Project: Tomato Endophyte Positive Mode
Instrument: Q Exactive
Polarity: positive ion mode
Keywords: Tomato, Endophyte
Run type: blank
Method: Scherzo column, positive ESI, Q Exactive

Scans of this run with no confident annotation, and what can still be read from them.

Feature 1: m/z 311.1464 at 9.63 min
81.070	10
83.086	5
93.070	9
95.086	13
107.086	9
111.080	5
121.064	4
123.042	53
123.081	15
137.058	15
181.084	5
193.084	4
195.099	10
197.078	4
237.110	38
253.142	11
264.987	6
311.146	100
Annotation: Tentative composition C14H24NaO6+. This scan alone may not settle the call. Estimated probability 0.73.
Assigned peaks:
m/z 81.070 C6H9+
m/z 83.086 C6H11+
m/z 93.070 C7H9+
m/z 95.086 C7H11+
m/z 107.086 C8H11+
m/z 111.080 C7H11O+
m/z 123.042 C5H8NaO2+ (C9H16O4 lost)
m/z 123.081 C8H11O+ (C6H13NaO5 lost)
m/z 137.058 C6H10NaO2+ (C8H14O4 lost)
m/z 181.084 C8H14NaO3+ (C6H10O3 lost)
m/z 193.084 C9H14NaO3+ (C5H10O3 lost)
m/z 195.099 C9H16NaO3+ (C5H8O3 lost)
m/z 197.078 C8H14NaO4+ (C6H10O2 lost)
m/z 237.110 C11H18NaO4+ (C3H6O2 lost)
m/z 253.142 C12H22NaO4+ (C2H2O2 lost)
m/z 311.146 C14H24NaO6+ precursor

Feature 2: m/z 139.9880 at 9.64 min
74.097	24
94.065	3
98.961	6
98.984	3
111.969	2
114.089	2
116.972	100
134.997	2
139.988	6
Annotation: Reads as inorganic or metal-containing ion. Estimated probability 0.80.

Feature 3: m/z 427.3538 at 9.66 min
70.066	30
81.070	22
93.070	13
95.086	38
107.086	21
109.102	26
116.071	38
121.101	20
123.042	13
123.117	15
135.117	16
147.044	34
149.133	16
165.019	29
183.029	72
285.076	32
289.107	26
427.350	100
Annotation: Low-mass fragments fit 149.133 C11H17+, 135.117 C10H15+, 123.117 C9H15+, 121.101 C9H13+, 116.071 C5H10NO2+, 109.102 C8H13+, 107.086 C8H11+, 95.086 C7H11+, 93.070 C7H9+, 81.070 C6H9+, 70.066 C4H8N+. Possible markers: 70.066 (proline immonium).

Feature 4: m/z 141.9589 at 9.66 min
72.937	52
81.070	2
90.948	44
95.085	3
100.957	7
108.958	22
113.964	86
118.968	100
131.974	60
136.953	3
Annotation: Reads as inorganic or metal-containing ion. Estimated probability 0.80.

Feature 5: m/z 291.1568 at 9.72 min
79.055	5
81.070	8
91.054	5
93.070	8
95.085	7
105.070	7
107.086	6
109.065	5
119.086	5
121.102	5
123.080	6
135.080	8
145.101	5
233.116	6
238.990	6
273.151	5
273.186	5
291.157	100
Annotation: Tentative composition C15H24NaO4+. Estimated probability 0.78.
Assigned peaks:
m/z 79.055 C6H7+
m/z 81.070 C6H9+
m/z 91.054 C7H7+
m/z 93.070 C7H9+ (C8H15NaO4 lost)
m/z 95.085 C7H11+ (C8H13NaO4 lost)
m/z 105.070 C8H9+ (C7H15NaO4 lost)
m/z 107.086 C8H11+ (C7H13NaO4 lost)
m/z 109.065 C7H9O+ (C8H15NaO3 lost)
m/z 119.086 C9H11+ (C6H13NaO4 lost)
m/z 121.102 C9H13+ (C6H11NaO4 lost)
m/z 123.080 C8H11O+ (C7H13NaO3 lost)
m/z 135.080 C9H11O+ (C6H13NaO3 lost)
m/z 145.101 C11H13+ (C4H11NaO4 lost)
m/z 233.116 C12H18NaO3+ (C3H6O lost)
m/z 291.157 C15H24NaO4+ precursor

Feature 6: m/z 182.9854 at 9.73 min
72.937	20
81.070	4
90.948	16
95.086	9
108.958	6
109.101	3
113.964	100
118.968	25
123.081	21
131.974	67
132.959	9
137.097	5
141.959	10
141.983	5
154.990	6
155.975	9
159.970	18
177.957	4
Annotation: Reads as inorganic or metal-containing ion. Estimated probability 0.80.

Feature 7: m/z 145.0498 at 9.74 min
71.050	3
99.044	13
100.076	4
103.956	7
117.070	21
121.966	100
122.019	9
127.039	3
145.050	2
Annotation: The ion is C6H9O4+. This scan alone may not settle the call. Much of the strong signal is not assigned to this ion.

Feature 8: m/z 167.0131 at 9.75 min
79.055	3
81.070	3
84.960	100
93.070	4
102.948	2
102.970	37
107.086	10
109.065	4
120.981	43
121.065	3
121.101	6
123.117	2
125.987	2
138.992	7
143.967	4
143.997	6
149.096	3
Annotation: Likely calcium adduct ion: CaC5H7N2O2+. Estimated probability 0.54.

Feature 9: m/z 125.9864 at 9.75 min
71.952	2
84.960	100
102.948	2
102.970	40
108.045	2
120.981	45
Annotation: Likely calcium adduct ion: CaC3H4NO2+. Estimated probability 0.65.

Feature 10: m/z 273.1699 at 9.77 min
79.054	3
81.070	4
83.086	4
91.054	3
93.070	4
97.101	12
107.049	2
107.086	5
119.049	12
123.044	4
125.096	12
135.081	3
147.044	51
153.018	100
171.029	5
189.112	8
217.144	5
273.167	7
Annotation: Tentative composition C14H25O5+. This scan alone may not settle the call.

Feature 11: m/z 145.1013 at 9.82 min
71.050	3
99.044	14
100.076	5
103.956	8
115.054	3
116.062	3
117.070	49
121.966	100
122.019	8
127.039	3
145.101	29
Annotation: The ion is C11H13+. Possibly formed in the source. Much of the strong signal is not assigned to this ion.

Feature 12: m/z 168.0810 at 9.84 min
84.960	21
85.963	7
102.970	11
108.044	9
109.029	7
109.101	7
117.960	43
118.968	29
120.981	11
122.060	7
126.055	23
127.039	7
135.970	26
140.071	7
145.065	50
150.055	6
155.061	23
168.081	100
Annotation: Unassigned.

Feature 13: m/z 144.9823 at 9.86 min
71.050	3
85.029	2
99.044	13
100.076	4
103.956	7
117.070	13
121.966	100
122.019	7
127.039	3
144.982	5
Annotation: Reads as inorganic or metal-containing ion. This scan alone may not settle the call. Estimated probability 0.78.

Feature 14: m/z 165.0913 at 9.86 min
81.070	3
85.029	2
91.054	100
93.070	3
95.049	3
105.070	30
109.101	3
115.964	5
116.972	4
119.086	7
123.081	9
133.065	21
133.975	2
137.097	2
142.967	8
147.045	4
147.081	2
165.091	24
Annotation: Likely formula C10H12O2 ([M+H]+, ion C10H13O2+). Estimated probability 0.73.
Structure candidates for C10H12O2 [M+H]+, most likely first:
0.27 Methyl 3-phenylpropionate, COC(=O)CCc1ccccc1
0.73 none of these
Assigned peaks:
m/z 91.054 C7H7+ (C3H6O2 lost)
m/z 105.070 C8H9+ (C2H4O2 lost)
m/z 119.086 C9H11+ (CH2O2 lost)
m/z 123.081 C8H11O+ (C2H2O lost)
m/z 133.065 C9H9O+ (CH4O lost)
m/z 165.091 C10H13O2+ precursor

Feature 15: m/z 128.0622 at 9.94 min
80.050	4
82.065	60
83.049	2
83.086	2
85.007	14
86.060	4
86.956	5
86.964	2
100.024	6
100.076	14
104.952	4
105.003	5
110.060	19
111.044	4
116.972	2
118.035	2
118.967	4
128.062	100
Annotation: Unknown.

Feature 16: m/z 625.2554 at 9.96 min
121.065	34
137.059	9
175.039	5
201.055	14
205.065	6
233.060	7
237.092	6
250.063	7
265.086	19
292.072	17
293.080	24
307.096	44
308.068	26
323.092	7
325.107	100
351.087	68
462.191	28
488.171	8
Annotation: [M+H]+ of C36H36N2O8; best candidate, uncertain: Grossamide or its isomer, COc1cc(C2Oc3c(OC)cc(C=CC(=O)NCCc4ccc(O)cc4)cc3C2C(=O)NCCc2ccc(O)cc2)ccc1O. Estimated probability 0.54.
Structure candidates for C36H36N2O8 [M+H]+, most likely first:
0.54 Grossamide or its isomer, COc1cc(C2Oc3c(OC)cc(C=CC(=O)NCCc4ccc(O)cc4)cc3C2C(=O)NCCc2ccc(O)cc2)ccc1O
0.03 COc1cc(C=C(C(=O)NCCc2ccc(O)cc2)C(=Cc2ccc(O)c(OC)c2)C(=O)NCCc2ccc(O)cc2)ccc1O
0.43 none of these
Assigned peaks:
m/z 121.065 C8H9O+
m/z 137.059 C8H9O2+
m/z 175.039 C10H7O3+
m/z 201.055 C12H9O3+
m/z 205.065 C15H9O+
m/z 233.060 C16H9O2+
m/z 237.092 C16H13O2+
m/z 265.086 C17H13O3+
m/z 293.080 C18H13O4+
m/z 307.096 C19H15O4+
m/z 308.068 C18H12O5+•
m/z 323.092 C19H15O5+
m/z 325.107 C19H17O5+
m/z 351.087 C20H15O6+
m/z 462.191 C27H28NO6+ (C9H9NO2 lost)
m/z 488.171 C28H26NO7+ (C8H11NO lost)

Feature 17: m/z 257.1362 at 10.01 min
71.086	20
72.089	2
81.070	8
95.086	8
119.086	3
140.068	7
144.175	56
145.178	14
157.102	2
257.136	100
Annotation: The ion is C11H22NaO5+. Another ion of the same compound would help confirm this.

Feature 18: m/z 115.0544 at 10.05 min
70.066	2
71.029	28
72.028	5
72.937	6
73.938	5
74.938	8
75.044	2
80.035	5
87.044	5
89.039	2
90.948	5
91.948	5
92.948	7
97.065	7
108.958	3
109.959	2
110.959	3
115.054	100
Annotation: The ion is C9H7+. Possibly formed in the source.

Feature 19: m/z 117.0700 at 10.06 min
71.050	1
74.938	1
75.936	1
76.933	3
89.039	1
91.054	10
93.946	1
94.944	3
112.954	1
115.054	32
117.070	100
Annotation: The ion is C9H9+.

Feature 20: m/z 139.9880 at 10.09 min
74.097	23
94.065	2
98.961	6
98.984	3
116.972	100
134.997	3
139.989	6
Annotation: Reads as inorganic or metal-containing ion. Estimated probability 0.80.

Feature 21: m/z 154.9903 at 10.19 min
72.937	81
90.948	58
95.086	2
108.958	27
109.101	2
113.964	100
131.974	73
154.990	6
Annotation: Reads as inorganic or metal-containing ion. Estimated probability 0.80.

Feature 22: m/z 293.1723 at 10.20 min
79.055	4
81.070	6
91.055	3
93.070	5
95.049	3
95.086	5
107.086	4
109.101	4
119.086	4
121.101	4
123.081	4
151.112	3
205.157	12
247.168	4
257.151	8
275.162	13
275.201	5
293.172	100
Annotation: Likely formula C15H26O4 ([M+Na]+, ion C15H26NaO4+). Estimated probability 0.79.
Assigned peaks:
m/z 79.055 C6H7+
m/z 81.070 C6H9+
m/z 91.055 C7H7+
m/z 93.070 C7H9+
m/z 95.049 C6H7O+ (C9H19NaO3 lost)
m/z 95.086 C7H11+ (C8H15NaO4 lost)
m/z 107.086 C8H11+ (C7H15NaO4 lost)
m/z 109.101 C8H13+ (C7H13NaO4 lost)
m/z 119.086 C9H11+ (C6H15NaO4 lost)
m/z 121.101 C9H13+ (C6H13NaO4 lost)
m/z 123.081 C8H11O+ (C7H15NaO3 lost)
m/z 151.112 C10H15O+ (C5H11NaO3 lost)
m/z 205.157 C12H22NaO+ (C3H4O3 lost)
m/z 247.168 C14H24NaO2+ (CH2O2 lost)
m/z 275.162 C15H24NaO3+ (H2O lost)
m/z 293.172 C15H26NaO4+ precursor

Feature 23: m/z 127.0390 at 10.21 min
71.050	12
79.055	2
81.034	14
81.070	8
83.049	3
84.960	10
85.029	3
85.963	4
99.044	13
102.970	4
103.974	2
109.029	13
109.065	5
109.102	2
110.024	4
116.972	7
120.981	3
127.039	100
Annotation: The ion is C6H7O3+. This scan alone may not settle the call. Estimated probability 0.98.
Assigned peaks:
m/z 71.050 C4H7O+ (C2O2 lost)
m/z 81.034 C5H5O+ (CH2O2 lost)
m/z 83.049 C5H7O+ (CO2 lost)
m/z 85.029 C4H5O2+ (C2H2O lost)
m/z 99.044 C5H7O2+ (CO lost)
m/z 109.029 C6H5O2+ (H2O lost)
m/z 127.039 C6H7O3+ precursor

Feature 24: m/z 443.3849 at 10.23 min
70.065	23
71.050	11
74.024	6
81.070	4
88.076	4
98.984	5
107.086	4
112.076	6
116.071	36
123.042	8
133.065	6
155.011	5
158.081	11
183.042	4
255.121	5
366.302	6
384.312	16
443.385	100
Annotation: Mass differences fit C3H9N to 384.312. Low-mass fragments fit 158.081 C7H12NO3+, 116.071 C5H10NO2+, 112.076 C6H10NO+, 107.086 C8H11+, 88.076 C4H10NO+, 81.070 C6H9+, 74.024 C2H4NO2+, 71.050 C4H7O+, 70.065 C4H8N+. Possible markers: 70.065 (proline immonium). Ranked ion formulas (unconfirmed): C25H51N2O4+, score 0.49.

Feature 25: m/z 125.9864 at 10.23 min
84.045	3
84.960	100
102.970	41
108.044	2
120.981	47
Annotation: Likely calcium adduct ion: CaC3H4NO2+. Estimated probability 0.65.
